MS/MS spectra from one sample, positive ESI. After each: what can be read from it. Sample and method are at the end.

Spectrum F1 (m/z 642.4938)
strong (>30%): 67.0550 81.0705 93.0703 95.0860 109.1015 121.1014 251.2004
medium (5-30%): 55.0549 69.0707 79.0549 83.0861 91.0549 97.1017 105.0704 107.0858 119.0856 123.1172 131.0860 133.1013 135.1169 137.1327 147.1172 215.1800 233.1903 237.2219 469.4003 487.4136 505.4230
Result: Tentative composition C36H68NO8+. The call may need more than this one scan. CE 27.5.
Annotated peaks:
m/z 251.2004 C16H27O2+
m/z 237.2219 C16H29O+
m/z 233.1903 C16H25O+
m/z 215.1800 C16H23+
m/z 147.1172 C11H15+
m/z 137.1327 C10H17+
m/z 135.1169 C10H15+
m/z 133.1013 C10H13+
m/z 131.0860 C10H11+
m/z 123.1172 C9H15+
m/z 121.1014 C9H13+
m/z 119.0856 C9H11+
m/z 109.1015 C8H13+
m/z 107.0858 C8H11+
m/z 105.0704 C8H9+
m/z 97.1017 C7H13+
m/z 95.0860 C7H11+
m/z 93.0703 C7H9+
m/z 91.0549 C7H7+
m/z 83.0861 C6H11+
m/z 81.0705 C6H9+
m/z 79.0549 C6H7+
m/z 69.0707 C5H9+
m/z 67.0550 C5H7+
m/z 55.0549 C4H7+

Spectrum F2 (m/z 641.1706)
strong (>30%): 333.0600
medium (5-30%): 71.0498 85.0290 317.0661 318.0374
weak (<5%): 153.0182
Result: [M+H]+ of C28H32O17; probably laricitrin 3-O-rutinoside, COc1cc(-c2oc3cc(O)cc(O)c3c(=O)c2OC2OC(COC3OC(C)C(O)C(O)C3O)C(O)C(O)C2O)cc(O)c1O or a near isomer. Class: Flavonoids. CE 27.5.
Annotated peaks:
m/z 333.0600 C16H13O8+
m/z 317.0661 C16H13O7+
m/z 153.0182 C7H5O4+
m/z 85.0290 C4H5O2+
m/z 71.0498 C4H7O+

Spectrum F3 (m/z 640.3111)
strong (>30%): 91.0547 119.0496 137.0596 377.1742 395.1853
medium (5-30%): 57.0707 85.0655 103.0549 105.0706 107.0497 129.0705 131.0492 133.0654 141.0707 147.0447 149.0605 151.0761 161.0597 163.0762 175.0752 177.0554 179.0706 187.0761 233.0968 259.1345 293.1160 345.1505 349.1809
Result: Ranked ion formulas (unconfirmed): C35H46NO10+ 0.55. Assuming C35H46NO10+: fragments: 395.1853 C24H27O5+, 377.1742 C24H25O4+, 349.1809 C23H25O3+, 233.0968 C17H13O+, 187.0761 C12H11O2+, 179.0706 C10H11O3+, 177.0554 C10H9O3+, 175.0752 C11H11O2+, 163.0762 C10H11O2+, 161.0597 C10H9O2+, 151.0761 C9H11O2+, 149.0605 C9H9O2+, 147.0447 C9H7O2+, 141.0707 C11H9+, 137.0596 C8H9O2+, 133.0654 C9H9O+, 131.0492 C9H7O+, 129.0705 C10H9+, 119.0496 C8H7O+, 107.0497 C7H7O+, 105.0706 C8H9+, 103.0549 C8H7+, 91.0547 C7H7+, 85.0655 C5H9O+, 57.0707 C4H9+. CE 27.5.

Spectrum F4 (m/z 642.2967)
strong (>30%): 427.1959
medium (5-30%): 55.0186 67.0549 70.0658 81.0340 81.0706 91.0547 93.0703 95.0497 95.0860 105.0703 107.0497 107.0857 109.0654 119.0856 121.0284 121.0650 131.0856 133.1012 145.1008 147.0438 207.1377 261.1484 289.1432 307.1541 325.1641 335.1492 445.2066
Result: C27H48NO16+; most likely C27H44O16 as [M+NH4]+. No structure assigned. CE 27.5.
Annotated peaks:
m/z 445.2066 C21H33O10+ (loss of C6H15NO6)
m/z 335.1492 C18H23O6+
m/z 325.1641 C17H25O6+
m/z 307.1541 C17H23O5+
m/z 289.1432 C17H21O4+
m/z 261.1484 C16H21O3+
m/z 207.1377 C13H19O2+
m/z 147.0438 C9H7O2+
m/z 145.1008 C11H13+
m/z 133.1012 C10H13+
m/z 131.0856 C10H11+
m/z 121.0650 C8H9O+
m/z 121.0284 C7H5O2+
m/z 119.0856 C9H11+
m/z 109.0654 C7H9O+
m/z 107.0857 C8H11+
m/z 107.0497 C7H7O+
m/z 105.0703 C8H9+
m/z 95.0860 C7H11+
m/z 95.0497 C6H7O+
m/z 93.0703 C7H9+
m/z 91.0547 C7H7+
m/z 81.0706 C6H9+
m/z 81.0340 C5H5O+
m/z 67.0549 C5H7+
m/z 55.0186 C3H3O+

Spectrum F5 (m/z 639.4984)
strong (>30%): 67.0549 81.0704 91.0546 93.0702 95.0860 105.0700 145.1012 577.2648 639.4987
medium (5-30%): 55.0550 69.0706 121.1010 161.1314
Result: By mass alone: 145.1012 C11H13+, 121.1010 C9H13+, 105.0700 C8H9+, 95.0860 C7H11+, 93.0702 C7H9+, 91.0546 C7H7+, 81.0704 C6H9+. CE 27.5.

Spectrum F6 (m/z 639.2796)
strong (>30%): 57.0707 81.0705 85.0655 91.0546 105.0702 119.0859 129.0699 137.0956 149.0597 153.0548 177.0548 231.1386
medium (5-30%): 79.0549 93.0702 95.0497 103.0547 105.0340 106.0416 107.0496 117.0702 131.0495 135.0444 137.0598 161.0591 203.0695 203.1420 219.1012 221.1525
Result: By mass alone: 153.0548 C8H9O3+, 129.0699 C10H9+, 119.0859 C9H11+, 117.0702 C9H9+, 107.0496 C7H7O+, 105.0702 C8H9+, 103.0547 C8H7+, 95.0497 C6H7O+, 93.0702 C7H9+, 91.0546 C7H7+, 81.0705 C6H9+. CE 27.5.

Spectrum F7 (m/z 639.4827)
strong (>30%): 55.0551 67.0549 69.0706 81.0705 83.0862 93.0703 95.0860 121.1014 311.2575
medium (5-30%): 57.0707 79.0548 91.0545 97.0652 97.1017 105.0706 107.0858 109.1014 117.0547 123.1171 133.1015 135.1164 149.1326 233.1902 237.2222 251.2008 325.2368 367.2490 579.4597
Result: Tentative composition C37H67O8+. CE 27.5.
Annotated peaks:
m/z 367.2490 C21H35O5+
m/z 325.2368 C19H33O4+
m/z 311.2575 C19H35O3+
m/z 251.2008 C16H27O2+
m/z 237.2222 C16H29O+
m/z 233.1902 C16H25O+
m/z 149.1326 C11H17+
m/z 135.1164 C10H15+
m/z 133.1015 C10H13+
m/z 123.1171 C9H15+
m/z 121.1014 C9H13+
m/z 117.0547 C5H9O3+
m/z 109.1014 C8H13+
m/z 107.0858 C8H11+
m/z 105.0706 C8H9+
m/z 97.1017 C7H13+
m/z 97.0652 C6H9O+
m/z 95.0860 C7H11+
m/z 93.0703 C7H9+
m/z 91.0545 C7H7+
m/z 83.0862 C6H11+
m/z 81.0705 C6H9+
m/z 79.0548 C6H7+
m/z 69.0706 C5H9+
m/z 67.0549 C5H7+
m/z 57.0707 C4H9+
m/z 55.0551 C4H7+
Possible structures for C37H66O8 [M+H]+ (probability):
Bullatalicin, CCCCCCCCCCC(O)C1CCC(C(O)CCC(O)C2CCC(CCCCCCCC(O)CC3=CC(C)OC3=O)O2)O1 11%
not listed 89%

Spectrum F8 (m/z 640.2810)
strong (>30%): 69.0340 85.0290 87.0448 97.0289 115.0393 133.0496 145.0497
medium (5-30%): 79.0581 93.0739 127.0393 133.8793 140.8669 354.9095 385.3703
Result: C27H46NO16+; most likely C27H42O16 as [M+NH4]+. No structure assigned. CE 27.5.
Annotated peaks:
m/z 145.0497 C6H9O4+
m/z 133.0496 C5H9O4+
m/z 127.0393 C6H7O3+
m/z 115.0393 C5H7O3+
m/z 97.0289 C5H5O2+
m/z 87.0448 C4H7O2+
m/z 85.0290 C4H5O2+
m/z 69.0340 C4H5O+

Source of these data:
Study organism: Ginkgo biloba
MS platform: Q Exactive
Data set: Reference metabolome of Ginkgo biloba, several tissues, redundant spectra removed
